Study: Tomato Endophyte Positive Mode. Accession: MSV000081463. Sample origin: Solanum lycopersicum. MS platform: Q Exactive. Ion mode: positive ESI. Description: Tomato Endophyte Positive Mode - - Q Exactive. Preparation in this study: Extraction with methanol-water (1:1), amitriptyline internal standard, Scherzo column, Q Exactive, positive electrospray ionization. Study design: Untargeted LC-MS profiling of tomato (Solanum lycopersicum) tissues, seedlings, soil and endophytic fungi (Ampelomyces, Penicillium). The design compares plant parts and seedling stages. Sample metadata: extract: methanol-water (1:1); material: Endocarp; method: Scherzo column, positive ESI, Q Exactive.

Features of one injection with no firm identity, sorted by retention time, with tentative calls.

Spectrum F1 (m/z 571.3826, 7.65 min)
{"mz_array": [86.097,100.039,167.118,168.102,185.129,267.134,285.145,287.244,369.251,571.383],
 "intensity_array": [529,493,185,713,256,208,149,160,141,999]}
Likely NCCCCCNC(=O)CCC(=O)NCCCCCNC(=O)CCC(=O)NCCCCCNC(=O)CCC(=O)O (C27H50N6O7, [M+H]+). Class: Fatty Acyls. (p = 0.73).
Annotated peaks: 571.383: C27H51N6O7+ precursor | 369.251: C18H33N4O4+ | 287.244: C14H31N4O2+ | 285.145: C13H21N2O5+ | 267.134: C13H19N2O4+ | 185.129: C9H17N2O2+ | 168.102: C9H14NO2+ | 167.118: C9H15N2O+ | 100.039: C4H6NO2+ | 86.097: C5H12N+
Possible structures for C27H50N6O7 [M+H]+ (probability): NCCCCCNC(=O)CCC(=O)NCCCCCNC(=O)CCC(=O)NCCCCCNC(=O)CCC(=O)O (0.73) | none of these (0.27)

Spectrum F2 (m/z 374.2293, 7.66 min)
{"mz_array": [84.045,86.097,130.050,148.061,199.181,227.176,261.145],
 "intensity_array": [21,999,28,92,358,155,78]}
[M+H]+ of C17H31N3O6; a weak lead is Ile-Ile-Glu, CCC(C)C(N)C(=O)NC(C(=O)NC(CCC(=O)O)C(=O)O)C(C)CC or something close to it. (p = 0.51).
Annotated peaks: 261.145: C11H21N2O5+ | 227.176: C12H23N2O2+ | 199.181: C11H23N2O+ | 148.061: C5H10NO4+ | 86.097: C5H12N+
Possible structures for C17H31N3O6 [M+H]+ (probability): Ile-Ile-Glu, CCC(C)C(N)C(=O)NC(C(=O)NC(CCC(=O)O)C(=O)O)C(C)CC (0.17) | Leu-Leu-Glu, CC(C)CC(N)C(=O)NC(CC(C)C)C(=O)NC(CCC(=O)O)C(=O)O (0.10) | Ile-Leu-Glu, CCC(C)C(N)C(=O)NC(CC(C)C)C(=O)NC(CCC(=O)O)C(=O)O (0.07) | Leu-Ile-Glu, CCC(C)C(NC(=O)C(N)CC(C)C)C(=O)NC(CCC(=O)O)C(=O)O (0.05) | none of these (0.61)

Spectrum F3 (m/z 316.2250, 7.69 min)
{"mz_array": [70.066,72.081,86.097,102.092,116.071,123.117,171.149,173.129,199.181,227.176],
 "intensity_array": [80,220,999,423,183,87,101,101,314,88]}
Likely formula C15H29N3O4 ([M+H]+, ion C15H30N3O4+). This scan alone may not settle the call. (p = 0.84).
Annotated peaks: 227.176: C12H23N2O2+ loss of C3H7NO2 | 199.181: C11H23N2O+ | 173.129: C8H17N2O2+ | 171.149: C9H19N2O+ | 123.117: C9H15+ | 116.071: C5H10NO2+ | 102.092: C5H12NO+ | 86.097: C5H12N+ | 72.081: C4H10N+ | 70.066: C4H8N+

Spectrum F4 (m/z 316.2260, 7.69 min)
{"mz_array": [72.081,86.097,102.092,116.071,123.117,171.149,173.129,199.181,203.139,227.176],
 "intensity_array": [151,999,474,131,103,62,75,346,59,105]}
Low-mass fragments fit 123.117 C9H15+, 116.071 C5H10NO2+, 102.092 C5H12NO+, 86.097 C5H12N+, 72.081 C4H10N+. Often a marker: 86.097 (leucine or isoleucine immonium); isomers are possible. No formula scored well. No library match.

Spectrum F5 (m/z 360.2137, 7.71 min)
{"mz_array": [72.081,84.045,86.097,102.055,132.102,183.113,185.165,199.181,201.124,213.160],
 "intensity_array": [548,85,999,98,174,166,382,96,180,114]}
[M+H]+ of C16H29N3O6; a weak lead is Glu-Val-Leu, CC(C)CC(NC(=O)C(NC(=O)C(N)CCC(=O)O)C(C)C)C(=O)O or something close to it. (p = 0.52).
Annotated peaks: 213.160: C11H21N2O2+ | 201.124: C9H17N2O3+ | 199.181: C11H23N2O+ | 185.165: C10H21N2O+ | 183.113: C9H15N2O2+ | 132.102: C6H14NO2+ | 102.055: C4H8NO2+ | 86.097: C5H12N+ | 84.045: C4H6NO+ | 72.081: C4H10N+
Possible structures for C16H29N3O6 [M+H]+ (probability): Glu-Val-Ile, CCC(C)C(NC(=O)C(NC(=O)C(N)CCC(=O)O)C(C)C)C(=O)O (0.30) | Glu-Val-Leu, CC(C)CC(NC(=O)C(NC(=O)C(N)CCC(=O)O)C(C)C)C(=O)O (0.10) | none of these (0.60)

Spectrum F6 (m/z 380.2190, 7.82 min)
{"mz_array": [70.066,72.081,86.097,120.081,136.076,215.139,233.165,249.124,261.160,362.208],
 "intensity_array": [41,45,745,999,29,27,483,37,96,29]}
[M+H]+ of C19H29N3O5; a weak lead is Leu-Phe-Thr, CC(C)CC(N)C(=O)NC(Cc1ccccc1)C(=O)NC(C(=O)O)C(C)O or something close to it. Class: Polypeptides. (p = 0.52).
Annotated peaks: 261.160: C15H21N2O2+ | 233.165: C14H21N2O+ | 120.081: C8H10N+ | 86.097: C5H12N+ | 72.081: C4H10N+ | 70.066: C4H8N+
Possible structures for C19H29N3O5 [M+H]+ (probability): Ile-Phe-Thr, CCC(C)C(N)C(=O)NC(Cc1ccccc1)C(=O)NC(C(=O)O)C(C)O (0.22) | Leu-Phe-Thr, CC(C)CC(N)C(=O)NC(Cc1ccccc1)C(=O)NC(C(=O)O)C(C)O (0.19) | none of these (0.59)

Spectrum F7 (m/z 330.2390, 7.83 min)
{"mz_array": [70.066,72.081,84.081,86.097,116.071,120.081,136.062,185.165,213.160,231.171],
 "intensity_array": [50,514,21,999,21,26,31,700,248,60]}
Likely formula C16H31N3O4 ([M+H]+, ion C16H32N3O4+). Class: Polypeptides. (p = 1.00).
Annotated peaks: 231.171: C11H23N2O3+ loss of C5H9NO | 213.160: C11H21N2O2+ | 185.165: C10H21N2O+ | 86.097: C5H12N+ | 72.081: C4H10N+ | 70.066: C4H8N+
Possible structures for C16H31N3O4 [M+H]+ (probability): Leu-Val-Val, CC(C)CC(N)C(=O)NC(C(=O)NC(C(=O)O)C(C)C)C(C)C (0.11) | Ile-Val-Val, CCC(C)C(N)C(=O)NC(C(=O)NC(C(=O)O)C(C)C)C(C)C (0.05) | Val-Ile-Val, CCC(C)C(NC(=O)C(N)C(C)C)C(=O)NC(C(=O)O)C(C)C (0.05) | Val-Leu-Val, CC(C)CC(NC(=O)C(N)C(C)C)C(=O)NC(C(=O)O)C(C)C (0.03) | none of these (0.76)

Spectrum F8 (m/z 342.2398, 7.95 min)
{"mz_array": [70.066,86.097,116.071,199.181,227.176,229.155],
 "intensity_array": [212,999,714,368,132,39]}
[M+H]+ of C17H31N3O4; a weak lead is Ile-Ile-Pro, CCC(C)C(N)C(=O)NC(C(=O)N1CCCC1C(=O)O)C(C)CC or something close to it. Class: Carboxylic acids and derivatives. (p = 0.53).
Annotated peaks: 227.176: C12H23N2O2+ | 199.181: C11H23N2O+ | 116.071: C5H10NO2+ | 86.097: C5H12N+ | 70.066: C4H8N+
Possible structures for C17H31N3O4 [M+H]+ (probability): Ile-Ile-Pro, CCC(C)C(N)C(=O)NC(C(=O)N1CCCC1C(=O)O)C(C)CC (0.25) | Ile-Leu-Pro, CCC(C)C(N)C(=O)NC(CC(C)C)C(=O)N1CCCC1C(=O)O (0.08) | Leu-Ile-Pro, CCC(C)C(NC(=O)C(N)CC(C)C)C(=O)N1CCCC1C(=O)O (0.05) | Leu-Leu-Pro, CC(C)CC(N)C(=O)NC(CC(C)C)C(=O)N1CCCC1C(=O)O (0.05) | none of these (0.57)

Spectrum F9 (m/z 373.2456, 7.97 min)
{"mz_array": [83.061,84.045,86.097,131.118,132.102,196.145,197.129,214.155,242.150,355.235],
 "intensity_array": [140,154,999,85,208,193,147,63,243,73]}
[M+H]+ of C17H32N4O5; a weak lead is Gln-Leu-Ile, CCC(C)C(NC(=O)C(CC(C)C)NC(=O)C(N)CCC(N)=O)C(=O)O or something close to it. Class: Carboxylic acids and derivatives. (p = 0.51).
Annotated peaks: 355.235: C17H31N4O4+ loss of H2O | 242.150: C11H20N3O3+ | 214.155: C10H20N3O2+ | 197.129: C10H17N2O2+ | 196.145: C10H18N3O+ | 132.102: C6H14NO2+ | 131.118: C6H15N2O+ | 86.097: C5H12N+ | 84.045: C4H6NO+ | 83.061: C4H7N2+

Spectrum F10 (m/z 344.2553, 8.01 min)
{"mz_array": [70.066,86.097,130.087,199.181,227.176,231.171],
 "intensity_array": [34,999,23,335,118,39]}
[M+H]+ of C17H33N3O4; a weak lead is Leu-Ile-Val, CCC(C)C(NC(=O)C(N)CC(C)C)C(=O)NC(C(=O)O)C(C)C or something close to it. (p = 0.52).
Annotated peaks: 227.176: C12H23N2O2+ | 199.181: C11H23N2O+ | 86.097: C5H12N+
Possible structures for C17H33N3O4 [M+H]+ (probability): Ile-Ile-Val, CCC(C)C(N)C(=O)NC(C(=O)NC(C(=O)O)C(C)C)C(C)CC (0.18) | Leu-Ile-Val, CCC(C)C(NC(=O)C(N)CC(C)C)C(=O)NC(C(=O)O)C(C)C (0.07) | Ile-Leu-Val, CCC(C)C(N)C(=O)NC(CC(C)C)C(=O)NC(C(=O)O)C(C)C (0.07) | Leu-Leu-Val, CC(C)CC(N)C(=O)NC(CC(C)C)C(=O)NC(C(=O)O)C(C)C (0.05) | none of these (0.63)

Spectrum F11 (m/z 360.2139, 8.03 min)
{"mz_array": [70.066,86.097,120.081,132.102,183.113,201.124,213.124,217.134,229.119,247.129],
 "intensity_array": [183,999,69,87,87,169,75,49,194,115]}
[M+H]+ of C16H29N3O6; a weak lead is Leu-Asp-Ile, CCC(C)C(NC(=O)C(CC(=O)O)NC(=O)C(N)CC(C)C)C(=O)O or something close to it. (p = 0.51).
Annotated peaks: 247.129: C10H19N2O5+ | 229.119: C10H17N2O4+ | 217.134: C13H17N2O+ | 213.124: C10H17N2O3+ | 201.124: C9H17N2O3+ | 183.113: C9H15N2O2+ | 132.102: C6H14NO2+ | 120.081: C8H10N+ | 86.097: C5H12N+ | 70.066: C4H8N+
Possible structures for C16H29N3O6 [M+H]+ (probability): Ile-Asp-Ile, CCC(C)C(N)C(=O)NC(CC(=O)O)C(=O)NC(C(=O)O)C(C)CC (0.13) | Leu-Asp-Ile, CCC(C)C(NC(=O)C(CC(=O)O)NC(=O)C(N)CC(C)C)C(=O)O (0.08) | Ile-Asp-Leu, CCC(C)C(N)C(=O)NC(CC(=O)O)C(=O)NC(CC(C)C)C(=O)O (0.06) | Leu-Asp-Leu, CC(C)CC(N)C(=O)NC(CC(=O)O)C(=O)NC(CC(C)C)C(=O)O (0.06) | none of these (0.67)

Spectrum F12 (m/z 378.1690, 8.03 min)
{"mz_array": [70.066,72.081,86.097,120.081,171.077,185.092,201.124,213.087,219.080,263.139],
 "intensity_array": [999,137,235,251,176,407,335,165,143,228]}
Low-mass fragments fit 171.077 C7H11N2O3+, 120.081 C8H10N+, 86.097 C5H12N+, 72.081 C4H10N+, 70.066 C4H8N+. Often a marker: 120.081 (phenylalanine immonium), 86.097 (leucine or isoleucine immonium), 70.066 (proline immonium); isomers are possible. Ranked ion formulas (unconfirmed): C15H28N3O6S+ (93% of fragment height). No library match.

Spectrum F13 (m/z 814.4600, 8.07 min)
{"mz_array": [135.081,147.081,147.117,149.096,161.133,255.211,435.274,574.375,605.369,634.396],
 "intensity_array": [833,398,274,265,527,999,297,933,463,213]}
Best ion formula, uncertain: C41H68NO15+. This scan alone may not settle the call. (p = 0.82).
Annotated peaks: 634.396: C35H56NO9+ | 605.369: C34H53O9+ | 574.375: C33H52NO7+ | 435.274: C25H39O6+ | 255.211: C19H27+ | 161.133: C12H17+ | 149.096: C10H13O+ | 147.117: C11H15+ | 147.081: C10H11O+ | 135.081: C9H11O+

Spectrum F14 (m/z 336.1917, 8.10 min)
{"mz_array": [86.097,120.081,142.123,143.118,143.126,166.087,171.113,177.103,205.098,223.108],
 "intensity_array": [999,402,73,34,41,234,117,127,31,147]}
[M+H]+ of C17H25N3O4; a weak lead is Ile-Gly-Phe, CCC(C)C(N)C(=O)NCC(=O)NC(Cc1ccccc1)C(=O)O or something close to it. Class: Polypeptides. (p = 0.60).
Annotated peaks: 223.108: C11H15N2O3+ | 177.103: C10H13N2O+ | 171.113: C8H15N2O2+ | 166.087: C9H12NO2+ | 142.123: C8H16NO+ | 120.081: C8H10N+ | 86.097: C5H12N+
Possible structures for C17H25N3O4 [M+H]+ (probability): Ile-Gly-Phe, CCC(C)C(N)C(=O)NCC(=O)NC(Cc1ccccc1)C(=O)O (0.60) | Leu-Gly-Phe, CC(C)CC(N)C(=O)NCC(=O)NC(Cc1ccccc1)C(=O)O (0.15) | none of these (0.25)

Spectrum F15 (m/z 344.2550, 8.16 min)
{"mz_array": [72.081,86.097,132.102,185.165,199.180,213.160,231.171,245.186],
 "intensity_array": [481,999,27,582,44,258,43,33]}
[M+H]+ of C17H33N3O4; a weak lead is Val-Leu-Ile, CCC(C)C(NC(=O)C(CC(C)C)NC(=O)C(N)C(C)C)C(=O)O or something close to it. (p = 0.52).
Annotated peaks: 231.171: C11H23N2O3+ | 213.160: C11H21N2O2+ | 199.180: C11H23N2O+ | 185.165: C10H21N2O+ | 86.097: C5H12N+ | 72.081: C4H10N+
Possible structures for C17H33N3O4 [M+H]+ (probability): Val-Ile-Ile, CCC(C)C(NC(=O)C(NC(=O)C(N)C(C)C)C(C)CC)C(=O)O (0.06) | Val-Ile-Leu, CCC(C)C(NC(=O)C(N)C(C)C)C(=O)NC(CC(C)C)C(=O)O (0.04) | Val-Leu-Ile, CCC(C)C(NC(=O)C(CC(C)C)NC(=O)C(N)C(C)C)C(=O)O (0.03) | none of these (0.87)

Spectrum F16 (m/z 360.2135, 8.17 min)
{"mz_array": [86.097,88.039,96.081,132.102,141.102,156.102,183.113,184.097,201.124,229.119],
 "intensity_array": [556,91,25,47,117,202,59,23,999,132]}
[M+H]+ of C16H29N3O6; a weak lead is Asp-Leu-Ile, CCC(C)C(NC(=O)C(CC(C)C)NC(=O)C(N)CC(=O)O)C(=O)O or something close to it. Class: Polypeptides. (p = 0.52).
Annotated peaks: 229.119: C10H17N2O4+ | 201.124: C9H17N2O3+ | 183.113: C9H15N2O2+ | 156.102: C8H14NO2+ | 141.102: C7H13N2O+ | 132.102: C6H14NO2+ | 88.039: C3H6NO2+ | 86.097: C5H12N+
Possible structures for C16H29N3O6 [M+H]+ (probability): Asp-Ile-Ile, CCC(C)C(NC(=O)C(NC(=O)C(N)CC(=O)O)C(C)CC)C(=O)O (0.11) | Asp-Leu-Ile, CCC(C)C(NC(=O)C(CC(C)C)NC(=O)C(N)CC(=O)O)C(=O)O (0.08) | Asp-Leu-Leu, CC(C)CC(NC(=O)C(CC(C)C)NC(=O)C(N)CC(=O)O)C(=O)O (0.07) | Asp-Ile-Leu, CCC(C)C(NC(=O)C(N)CC(=O)O)C(=O)NC(CC(C)C)C(=O)O (0.07) | none of these (0.67)

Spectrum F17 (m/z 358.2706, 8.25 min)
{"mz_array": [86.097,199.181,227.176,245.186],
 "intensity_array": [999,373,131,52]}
Likely formula C18H35N3O4 ([M+H]+, ion C18H36N3O4+). (p = 0.99).
Annotated peaks: 245.186: C12H25N2O3+ | 227.176: C12H23N2O2+ | 199.181: C11H23N2O+ | 86.097: C5H12N+
Possible structures for C18H35N3O4 [M+H]+ (probability): Leu-leu-leu, CC(C)CC(N)C(=O)NC(CC(C)C)C(=O)NC(CC(C)C)C(=O)O (0.15) | Ile-Ile-Ile, CCC(C)C(N)C(=O)NC(C(=O)NC(C(=O)O)C(C)CC)C(C)CC (0.04) | none of these (0.81)

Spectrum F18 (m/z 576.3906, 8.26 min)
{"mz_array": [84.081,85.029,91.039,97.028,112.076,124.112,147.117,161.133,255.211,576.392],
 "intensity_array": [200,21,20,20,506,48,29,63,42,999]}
Likely formula C33H53NO7 ([M+H]+, ion C33H54NO7+). (p = 0.71).
Annotated peaks: 576.392: C33H54NO7+ precursor | 255.211: C19H27+ | 161.133: C12H17+ | 147.117: C11H15+ | 124.112: C8H14N+ | 112.076: C6H10NO+ | 91.039: C3H7O3+ | 85.029: C4H5O2+ | 84.081: C5H10N+

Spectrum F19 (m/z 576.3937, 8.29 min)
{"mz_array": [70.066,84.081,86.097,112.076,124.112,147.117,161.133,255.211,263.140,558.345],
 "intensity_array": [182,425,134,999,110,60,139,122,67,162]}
Best ion formula, uncertain: C33H54NO7+. (p = 0.76).
Annotated peaks: 255.211: C19H27+ | 161.133: C12H17+ | 147.117: C11H15+ | 124.112: C8H14N+ | 112.076: C6H10NO+ | 86.097: C5H12N+ | 84.081: C5H10N+ | 70.066: C4H8N+

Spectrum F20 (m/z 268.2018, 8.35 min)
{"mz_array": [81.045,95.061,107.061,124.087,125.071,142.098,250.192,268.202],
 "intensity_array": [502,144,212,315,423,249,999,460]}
Tentatively CCCCCCCC(=O)NC(CO)Cc1cnc[nH]1 (C14H25N3O2, [M+H]+). Class: Fatty Acyls. (p = 0.64).
Annotated peaks: 268.202: C14H26N3O2+ precursor | 250.192: C14H24N3O+ loss of H2O | 142.098: C6H12N3O+ | 125.071: C6H9N2O+ | 124.087: C6H10N3+ | 107.061: C6H7N2+ | 95.061: C5H7N2+ | 81.045: C4H5N2+
Possible structures for C14H25N3O2 [M+H]+ (probability): CCCCCCCC(=O)NC(CO)Cc1cnc[nH]1 (0.64) | none of these (0.36)

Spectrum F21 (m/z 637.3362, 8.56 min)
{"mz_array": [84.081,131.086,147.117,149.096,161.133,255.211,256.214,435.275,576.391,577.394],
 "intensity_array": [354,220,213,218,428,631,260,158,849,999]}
Low-mass fragments fit 161.133 C12H17+, 149.096 C10H13O+, 147.117 C11H15+, 131.086 C10H11+, 84.081 C5H10N+. Often a marker: 84.081 (lysine or pipecolate immonium); isomers are possible. No formula scored well. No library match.

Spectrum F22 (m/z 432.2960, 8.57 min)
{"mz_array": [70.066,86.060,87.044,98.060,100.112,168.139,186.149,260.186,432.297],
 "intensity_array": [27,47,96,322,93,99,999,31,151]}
Best ion formula, uncertain: C22H42NO7+. (p = 0.73).
Annotated peaks: 432.297: C22H42NO7+ precursor | 186.149: C10H20NO2+ | 168.139: C10H18NO+ | 100.112: C6H14N+ | 98.060: C5H8NO+ | 87.044: C4H7O2+ | 86.060: C4H8NO+

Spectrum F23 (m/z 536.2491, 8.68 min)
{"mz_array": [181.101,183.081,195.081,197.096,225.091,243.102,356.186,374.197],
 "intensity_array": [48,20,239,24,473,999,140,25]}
Likely formula C27H37NO10 ([M+H]+, ion C27H38NO10+). (p = 0.85).
Annotated peaks: 356.186: C21H26NO4+ | 243.102: C15H15O3+ | 225.091: C15H13O2+ | 195.081: C14H11O+ | 181.101: C14H13+

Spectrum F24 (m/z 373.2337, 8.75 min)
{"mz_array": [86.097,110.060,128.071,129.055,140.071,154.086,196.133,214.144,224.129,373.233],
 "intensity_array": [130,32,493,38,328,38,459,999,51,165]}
Best ion formula, uncertain: C18H33N2O6+. (p = 0.51).
Annotated peaks: 373.233: C18H33N2O6+ precursor | 224.129: C12H18NO3+ | 214.144: C11H20NO3+ | 196.133: C11H18NO2+ | 140.071: C7H10NO2+ | 128.071: C6H10NO2+ | 86.097: C5H12N+

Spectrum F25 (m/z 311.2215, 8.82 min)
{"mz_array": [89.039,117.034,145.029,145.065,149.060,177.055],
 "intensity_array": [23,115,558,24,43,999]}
The ion is C18H31O4+. This scan alone may not settle the call. Much of the strong signal is not assigned to this ion.

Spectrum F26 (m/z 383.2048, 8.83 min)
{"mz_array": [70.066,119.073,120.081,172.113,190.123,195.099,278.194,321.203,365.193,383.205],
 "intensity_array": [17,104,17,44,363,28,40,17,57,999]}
Precursor loses H2O to 365.193. Low-mass fragments fit 172.113 C12H14N+. No formula scored well. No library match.

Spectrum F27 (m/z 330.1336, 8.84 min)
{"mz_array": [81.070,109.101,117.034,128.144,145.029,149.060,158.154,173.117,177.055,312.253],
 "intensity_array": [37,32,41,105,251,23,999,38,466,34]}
The ion is C18H20NO5+.

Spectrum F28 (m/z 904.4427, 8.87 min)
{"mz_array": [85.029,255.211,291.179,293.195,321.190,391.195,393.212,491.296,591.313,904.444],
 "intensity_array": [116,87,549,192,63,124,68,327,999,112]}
Low-mass fragments fit 85.029 C4H5O2+. No formula scored well. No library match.

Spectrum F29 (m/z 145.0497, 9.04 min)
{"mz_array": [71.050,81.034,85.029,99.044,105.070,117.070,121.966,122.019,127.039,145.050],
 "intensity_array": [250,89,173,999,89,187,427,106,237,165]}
The ion is C6H9O4+. This scan alone may not settle the call. (p = 0.98).
Annotated peaks: 145.050: C6H9O4+ precursor | 127.039: C6H7O3+ loss of H2O | 99.044: C5H7O2+ loss of CH2O2 | 85.029: C4H5O2+ loss of C2H4O2 | 81.034: C5H5O+ loss of CH2O2 + H2O | 71.050: C4H7O+ loss of C2H2O3

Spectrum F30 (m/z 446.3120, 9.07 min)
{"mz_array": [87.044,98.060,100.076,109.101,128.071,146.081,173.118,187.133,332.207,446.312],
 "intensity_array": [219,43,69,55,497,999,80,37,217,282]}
Best ion formula, uncertain: C23H44NO7+. (p = 0.51).
Annotated peaks: 446.312: C23H44NO7+ precursor | 332.207: C16H30NO6+ | 173.118: C9H17O3+ | 146.081: C6H12NO3+ | 128.071: C6H10NO2+ | 109.101: C8H13+ | 100.076: C5H10NO+ | 98.060: C5H8NO+ | 87.044: C4H7O2+
